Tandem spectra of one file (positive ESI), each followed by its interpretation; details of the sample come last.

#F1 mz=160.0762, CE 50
[44.0496 = 4 C2H6N+ loss of C8H4O / 60.0445 = 3 C2H6NO+ loss of C8H4 / 72.0810 = 3 / 73.0842 = 4 / 82.0290 = 4 C4H4NO+ loss of C6H6 / 86.0966 = 5 / 87.0555 = 4 / 87.1002 = 5 / 95.0686 = 2 / 97.0844 = 2 / 100.0762 = 2 / 101.0600 = 2 / 111.0994 = 2 / 115.0545 = 6 C9H7+ loss of CH3NO / 115.0949 = 4 / 117.0578 = 4 C8H7N+• / 118.0655 = 6 C8H8N+ loss of C2H2O / 130.0656 = 7 C9H8N+ loss of CH2O / 131.0737 = 3 C9H9N+• / 132.0561 = 3 / 132.0810 = 26 C9H10N+ loss of CO / 133.0845 = 4 / 142.0655 = 5 C10H8N+ loss of H2O / 143.0606 = 2 / 158.0325 = 2 / 160.0762 = 100 C10H10NO+ (precursor)]
ID: Tentatively Indole-3-acetaldehyde, O=CCc1c[nH]c2ccccc12 (C10H9NO, [M+H]+). Confidence 0.52.
Ranked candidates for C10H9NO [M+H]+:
  Indole-3-acetaldehyde, O=CCc1c[nH]c2ccccc12, p=52%
  something else, p=48%

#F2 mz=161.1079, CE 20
[42.0179 = 2 / 50.9043 = 2 / 126.0364 = 2 / 134.0965 = 3 C9H12N+ loss of HCN / 144.0809 = 6 C10H10N+ loss of NH3 / 161.1077 = 100 C10H13N2+ (precursor)]
ID: Ion C10H13N2+, likely [M+H]+ of C10H12N2; structure open. This scan alone may not settle the call. Confidence 0.83.
Ranked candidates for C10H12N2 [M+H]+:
  Anatabine, C1=CCC(c2cccnc2)NC1, p=15%
  Tryptamine, NCCc1c[nH]c2ccccc12, p=3%
  NC1c2cnccc2CC12CC2, p=3%
  5,7-dimethyl-1H-isoindol-1-amine, Cc1cc(C)c2c(c1)C=NC2N, p=3%
  something else, p=76%

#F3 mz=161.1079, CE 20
[44.0118 = 3 / 70.0702 = 2 / 107.0695 = 2 / 116.1308 = 2 / 133.0760 = 3 C8H9N2+ loss of C2H4 / 134.0967 = 6 C9H12N+ loss of HCN / 144.0810 = 6 C10H10N+ loss of NH3 / 161.1077 = 100 C10H13N2+ (precursor)]
ID: Ion C10H13N2+, likely [M+H]+ of C10H12N2; structure open. Confidence 0.85.
Ranked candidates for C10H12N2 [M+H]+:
  Anatabine, C1=CCC(c2cccnc2)NC1, p=13%
  something else, p=87%

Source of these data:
Species: Bacteroides uniformis
Acquired on: Thermo Orbitrap Exploris 480
Strain: strain F4
Material: culture supernatant
Medium: tryptic soy broth
This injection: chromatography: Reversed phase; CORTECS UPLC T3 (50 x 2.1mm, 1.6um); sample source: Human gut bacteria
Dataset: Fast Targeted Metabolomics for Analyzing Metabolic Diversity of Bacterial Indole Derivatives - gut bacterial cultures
